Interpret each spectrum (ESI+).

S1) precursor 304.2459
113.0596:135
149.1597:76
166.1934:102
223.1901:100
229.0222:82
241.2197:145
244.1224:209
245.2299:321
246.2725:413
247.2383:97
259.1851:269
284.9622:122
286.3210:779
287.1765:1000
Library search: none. No formula scored well. Eluted at 1.9 min.

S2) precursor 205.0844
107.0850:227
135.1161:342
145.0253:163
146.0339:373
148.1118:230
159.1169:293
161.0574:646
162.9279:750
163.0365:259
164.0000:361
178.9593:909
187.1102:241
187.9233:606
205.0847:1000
Ion formula probably C12H13O3+. The call may need more than this one scan. Eluted at 1.9 min.

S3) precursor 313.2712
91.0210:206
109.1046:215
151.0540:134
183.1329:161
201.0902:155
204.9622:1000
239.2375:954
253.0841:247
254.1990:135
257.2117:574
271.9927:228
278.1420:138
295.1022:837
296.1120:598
Ion formula probably C19H37O3+. Some main peaks are unassigned, so the spectrum may be mixed. Eluted at 2.0 min.

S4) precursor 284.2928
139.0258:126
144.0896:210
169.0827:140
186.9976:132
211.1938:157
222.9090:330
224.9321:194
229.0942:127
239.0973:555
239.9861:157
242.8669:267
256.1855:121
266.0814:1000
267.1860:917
Ion formula probably C18H38NO+. Some main peaks are unassigned, so the spectrum may be mixed. Eluted at 2.3 min.

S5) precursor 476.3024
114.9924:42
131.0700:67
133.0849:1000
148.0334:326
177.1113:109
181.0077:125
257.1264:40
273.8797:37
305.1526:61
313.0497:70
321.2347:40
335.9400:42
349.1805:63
Tentatively decaethylene glycol, OCCOCCOCCOCCOCCOCCOCCOCCOCCOCCO (C20H42O11, [M+NH4]+). Estimated probability 0.70. Eluted at 3.1 min.
Annotated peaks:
- 131.0700 C6H11O3+
- 133.0849 C6H13O3+
- 177.1113 C8H17O4+
Structure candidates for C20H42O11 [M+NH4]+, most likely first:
- decaethylene glycol, OCCOCCOCCOCCOCCOCCOCCOCCOCCOCCO 0.70
- none of these 0.30

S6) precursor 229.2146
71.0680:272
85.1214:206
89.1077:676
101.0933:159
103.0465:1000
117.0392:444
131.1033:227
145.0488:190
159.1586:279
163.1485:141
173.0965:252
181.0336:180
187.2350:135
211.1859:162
Composition C14H29O2+; not identified further. A better scan would help confirm this. Some main peaks are unassigned, so the spectrum may be mixed. Eluted at 3.6 min.

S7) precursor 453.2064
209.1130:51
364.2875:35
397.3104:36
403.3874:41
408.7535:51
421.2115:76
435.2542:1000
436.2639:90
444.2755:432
Ion formula probably C18H38KO10+. Another ion of the same compound would help confirm this. Some main peaks are unassigned, so the spectrum may be mixed. Eluted at 3.7 min.

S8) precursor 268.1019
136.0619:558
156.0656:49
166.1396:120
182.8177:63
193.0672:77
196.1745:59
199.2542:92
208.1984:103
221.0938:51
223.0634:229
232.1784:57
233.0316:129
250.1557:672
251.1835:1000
Ion formula probably C10H14N5O4+. A better scan would help confirm this. Some main peaks are unassigned, so the spectrum may be mixed. Eluted at 3.8 min.

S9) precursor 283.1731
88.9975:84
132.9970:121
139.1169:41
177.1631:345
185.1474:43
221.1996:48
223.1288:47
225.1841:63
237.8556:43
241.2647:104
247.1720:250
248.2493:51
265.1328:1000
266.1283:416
Ion formula probably C12H27O7+. A better scan would help confirm this. Some main peaks are unassigned, so the spectrum may be mixed. Eluted at 3.8 min.

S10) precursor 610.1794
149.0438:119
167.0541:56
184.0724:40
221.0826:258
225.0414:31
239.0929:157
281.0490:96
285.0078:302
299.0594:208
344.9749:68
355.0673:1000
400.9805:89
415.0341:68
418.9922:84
Likely siloxane background ion. Estimated probability 0.95. Eluted at 3.9 min.

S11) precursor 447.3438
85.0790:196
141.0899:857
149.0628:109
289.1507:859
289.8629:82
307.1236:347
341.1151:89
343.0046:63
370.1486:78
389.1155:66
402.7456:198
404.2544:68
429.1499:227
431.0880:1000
Ion formula probably C28H47O4+. Some main peaks are unassigned, so the spectrum may be mixed. Eluted at 3.9 min.

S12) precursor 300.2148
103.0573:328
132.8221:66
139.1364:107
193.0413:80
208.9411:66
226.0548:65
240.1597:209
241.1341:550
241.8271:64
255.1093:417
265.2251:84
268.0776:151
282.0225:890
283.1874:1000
Ion formula probably C16H30NO4+. Some main peaks are unassigned, so the spectrum may be mixed. Eluted at 4.4 min.

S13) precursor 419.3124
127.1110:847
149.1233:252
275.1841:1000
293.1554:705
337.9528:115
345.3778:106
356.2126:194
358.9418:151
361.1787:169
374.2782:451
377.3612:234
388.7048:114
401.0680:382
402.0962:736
Ion formula probably C26H43O4+. Some main peaks are unassigned, so the spectrum may be mixed. Eluted at 4.6 min.

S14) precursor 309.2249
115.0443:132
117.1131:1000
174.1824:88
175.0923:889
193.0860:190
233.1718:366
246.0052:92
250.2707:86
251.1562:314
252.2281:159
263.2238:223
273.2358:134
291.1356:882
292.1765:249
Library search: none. No formula scored well. By mass alone: 117.1131 C4H13N4+. Eluted at 4.9 min.

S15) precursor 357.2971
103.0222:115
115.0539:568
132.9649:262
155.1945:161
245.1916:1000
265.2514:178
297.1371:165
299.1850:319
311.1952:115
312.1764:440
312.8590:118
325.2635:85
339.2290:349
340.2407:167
Ion formula probably C21H41O4+. Some main peaks are unassigned, so the spectrum may be mixed. Eluted at 5.3 min.

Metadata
Organism or sample type: Mus musculus
Preparation in this study: Modified Folch chloroform-methanol-water extraction; lipid layer in methanol; nanoUPLC HSS T3 column, 90 min gradient; Velos Orbitrap, HCD and CID, positive mode.
Sample metadata: strain: C57BL/6J; method: LC-MS/MS lipidomics, HSS T3 column, Velos Orbitrap, positive mode; material: lung
Study: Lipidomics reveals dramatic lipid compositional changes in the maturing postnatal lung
